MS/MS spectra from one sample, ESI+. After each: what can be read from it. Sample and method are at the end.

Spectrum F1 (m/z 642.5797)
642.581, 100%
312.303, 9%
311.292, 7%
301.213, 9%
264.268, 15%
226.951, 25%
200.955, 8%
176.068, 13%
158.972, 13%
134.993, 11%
Tentative composition C42H76NO3+. A better scan would help confirm this. Elutes at 639 s.

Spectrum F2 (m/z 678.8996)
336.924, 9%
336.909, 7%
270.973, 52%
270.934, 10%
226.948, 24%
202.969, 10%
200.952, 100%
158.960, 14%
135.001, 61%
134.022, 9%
Reads as inorganic or metal-containing ion. Elutes at 674 s.

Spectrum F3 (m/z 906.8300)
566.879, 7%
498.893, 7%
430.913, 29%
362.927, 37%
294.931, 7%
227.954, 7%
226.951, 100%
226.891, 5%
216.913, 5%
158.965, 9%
Likely salt cluster ion: C13H13O26Na14+. A better scan would help confirm this. Elutes at 645 s.

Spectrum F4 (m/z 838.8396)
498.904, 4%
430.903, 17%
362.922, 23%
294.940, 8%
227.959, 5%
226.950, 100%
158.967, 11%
Likely salt cluster ion: C12H8O20F6Na11+. Elutes at 666 s.

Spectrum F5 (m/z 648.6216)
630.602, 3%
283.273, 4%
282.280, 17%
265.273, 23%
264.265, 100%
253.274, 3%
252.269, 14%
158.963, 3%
Ion formula C42H82NO3+; adduct and structure open. A better scan would help confirm this. Some main peaks are unassigned, so the spectrum may be mixed. Elutes at 690 s.

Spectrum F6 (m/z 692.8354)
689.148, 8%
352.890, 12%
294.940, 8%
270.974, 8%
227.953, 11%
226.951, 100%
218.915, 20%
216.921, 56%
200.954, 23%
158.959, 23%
Reads as inorganic or metal-containing ion. Elutes at 624 s.

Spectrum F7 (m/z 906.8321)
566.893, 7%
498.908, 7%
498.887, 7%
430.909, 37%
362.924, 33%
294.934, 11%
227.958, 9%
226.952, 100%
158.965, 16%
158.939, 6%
Likely salt cluster ion: C13H13O26Na14+. A better scan would help confirm this. Elutes at 612 s.

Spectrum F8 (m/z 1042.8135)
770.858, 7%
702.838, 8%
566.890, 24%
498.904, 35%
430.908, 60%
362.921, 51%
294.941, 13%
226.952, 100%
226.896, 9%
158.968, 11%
Likely salt cluster ion: C15H11O26F6Na14+. Elutes at 678 s.

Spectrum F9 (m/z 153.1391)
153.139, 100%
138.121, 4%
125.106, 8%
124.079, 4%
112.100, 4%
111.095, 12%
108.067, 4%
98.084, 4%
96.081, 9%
Ion formula C9H17N2+; adduct and structure open. Elutes at 635 s.

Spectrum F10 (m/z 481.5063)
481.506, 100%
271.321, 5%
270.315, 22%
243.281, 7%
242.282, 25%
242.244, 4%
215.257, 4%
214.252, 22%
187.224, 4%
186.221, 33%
C31H65N2O+; most likely C31H64N2O as [M+H]+. No structure assigned. Elutes at 610 s.
Peaks:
  481.506 = precursor
  270.315 = C18H40N+
  243.281 = C15H35N2+
  242.282 = C16H36N+
  214.252 = C14H32N+
  186.221 = C12H28N+
Possible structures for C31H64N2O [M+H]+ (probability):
  1-dodecyl-3-octadecylurea, CCCCCCCCCCCCCCCCCCNC(=O)NCCCCCCCCCCCC: 0.21
  CCCCCCCCCCCCCCCCNC(=O)NCCCCCCCCCCCCCC (in silico): 0.17
  other: 0.62

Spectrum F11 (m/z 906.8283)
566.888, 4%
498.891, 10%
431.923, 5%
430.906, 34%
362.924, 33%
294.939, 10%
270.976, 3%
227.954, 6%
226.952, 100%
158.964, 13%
Likely salt cluster ion: C13H13O26Na14+. Elutes at 676 s.

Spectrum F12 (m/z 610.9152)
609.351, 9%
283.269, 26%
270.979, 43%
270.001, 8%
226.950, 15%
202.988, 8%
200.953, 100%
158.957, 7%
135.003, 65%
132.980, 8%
Reads as inorganic or metal-containing ion. A better scan would help confirm this. Elutes at 678 s.

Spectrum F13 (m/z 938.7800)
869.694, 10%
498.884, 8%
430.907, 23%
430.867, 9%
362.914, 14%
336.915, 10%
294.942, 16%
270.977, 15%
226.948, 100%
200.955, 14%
Tentative composition C57H105NNaO7+. This ion alone may not settle the call. Some main peaks are unassigned, so the spectrum may be mixed. Elutes at 647 s.

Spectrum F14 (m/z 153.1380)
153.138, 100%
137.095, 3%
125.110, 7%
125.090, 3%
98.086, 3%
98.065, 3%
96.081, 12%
Ion formula C9H17N2+; adduct and structure open. A better scan would help confirm this. Elutes at 668 s.

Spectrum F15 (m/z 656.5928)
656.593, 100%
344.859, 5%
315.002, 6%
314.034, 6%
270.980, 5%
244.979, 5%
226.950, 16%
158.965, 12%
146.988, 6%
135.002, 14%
Tentative composition C41H79NNaO3+. This ion alone may not settle the call. Elutes at 663 s.

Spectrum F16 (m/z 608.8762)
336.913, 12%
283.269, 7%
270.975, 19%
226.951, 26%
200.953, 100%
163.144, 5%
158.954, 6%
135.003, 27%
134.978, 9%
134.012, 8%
Reads as inorganic or metal-containing ion. Elutes at 645 s.

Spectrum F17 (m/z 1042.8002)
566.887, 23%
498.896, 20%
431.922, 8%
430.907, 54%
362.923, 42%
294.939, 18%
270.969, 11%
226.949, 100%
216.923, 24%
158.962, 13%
Likely salt cluster ion: C15H11O26F6Na14+. Elutes at 645 s.

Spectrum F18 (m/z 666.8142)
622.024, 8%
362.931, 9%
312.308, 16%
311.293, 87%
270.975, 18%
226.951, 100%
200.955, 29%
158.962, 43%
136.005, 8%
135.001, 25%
Reads as inorganic or metal-containing ion. Elutes at 632 s.

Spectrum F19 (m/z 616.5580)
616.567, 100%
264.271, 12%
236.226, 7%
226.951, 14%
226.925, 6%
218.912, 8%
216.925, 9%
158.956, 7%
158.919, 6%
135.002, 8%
Tentative composition C40H74NO3+. A better scan would help confirm this. Elutes at 637 s.

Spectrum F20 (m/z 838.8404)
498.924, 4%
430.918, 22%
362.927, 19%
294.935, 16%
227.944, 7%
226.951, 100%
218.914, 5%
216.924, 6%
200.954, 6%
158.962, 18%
Likely salt cluster ion: C12H8O20F6Na11+. Elutes at 602 s.

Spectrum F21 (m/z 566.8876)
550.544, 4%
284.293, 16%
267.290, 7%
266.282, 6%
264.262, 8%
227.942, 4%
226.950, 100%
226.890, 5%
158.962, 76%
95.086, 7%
Likely salt cluster ion: C8O8F12Na5+. Elutes at 612 s.

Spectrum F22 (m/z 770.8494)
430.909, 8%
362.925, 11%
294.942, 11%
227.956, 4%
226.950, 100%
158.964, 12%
Likely salt cluster ion: C11H7O18F6Na10+. Elutes at 666 s.

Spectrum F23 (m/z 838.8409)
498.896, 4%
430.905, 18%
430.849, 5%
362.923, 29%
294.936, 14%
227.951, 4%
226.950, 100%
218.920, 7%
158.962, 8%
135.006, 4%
Likely salt cluster ion: C12H8O20F6Na11+. Elutes at 635 s.

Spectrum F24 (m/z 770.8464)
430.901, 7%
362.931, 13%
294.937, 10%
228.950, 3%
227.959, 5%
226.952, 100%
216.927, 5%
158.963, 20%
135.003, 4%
Likely salt cluster ion: C11H7O18F6Na10+. Elutes at 603 s.

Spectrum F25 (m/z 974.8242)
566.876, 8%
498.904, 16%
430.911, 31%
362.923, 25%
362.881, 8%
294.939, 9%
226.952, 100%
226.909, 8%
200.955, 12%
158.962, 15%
Tentative composition C63H108NO6+. A better scan would help confirm this. Some main peaks are unassigned, so the spectrum may be mixed. Elutes at 605 s.

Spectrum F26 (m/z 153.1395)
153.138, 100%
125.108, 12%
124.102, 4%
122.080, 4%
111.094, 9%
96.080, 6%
Ion formula C9H17N2+; adduct and structure open. A better scan would help confirm this. Elutes at 598 s.
Peaks:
  153.138 = precursor
  125.108 = C7H13N2+
  96.080 = C6H10N+

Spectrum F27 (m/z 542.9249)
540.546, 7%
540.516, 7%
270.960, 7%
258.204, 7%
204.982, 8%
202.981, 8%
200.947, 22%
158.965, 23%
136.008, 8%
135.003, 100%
Reads as inorganic or metal-containing ion. A better scan would help confirm this. Elutes at 668 s.

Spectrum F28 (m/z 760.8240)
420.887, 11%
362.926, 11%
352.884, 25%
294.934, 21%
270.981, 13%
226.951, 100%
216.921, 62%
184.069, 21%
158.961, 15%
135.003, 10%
Likely salt cluster ion: C10H10O20ClNa12+. Elutes at 621 s.

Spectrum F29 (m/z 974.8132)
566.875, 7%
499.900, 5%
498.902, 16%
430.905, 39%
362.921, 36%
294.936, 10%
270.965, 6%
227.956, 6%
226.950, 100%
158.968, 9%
Tentative composition C63H108NO6+. A better scan would help confirm this. Some main peaks are unassigned, so the spectrum may be mixed. Elutes at 662 s.

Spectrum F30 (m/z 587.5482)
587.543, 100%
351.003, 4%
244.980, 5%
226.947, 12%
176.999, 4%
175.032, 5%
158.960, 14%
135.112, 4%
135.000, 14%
Reads as inorganic or metal-containing ion. A better scan would help confirm this. Elutes at 636 s.

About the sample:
Source given for the study: animalia
Mass spectrometer: maXis
Preparation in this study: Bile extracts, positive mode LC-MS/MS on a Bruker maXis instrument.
Method: positive mode LC-MS/MS, maXis
Material: bile
Data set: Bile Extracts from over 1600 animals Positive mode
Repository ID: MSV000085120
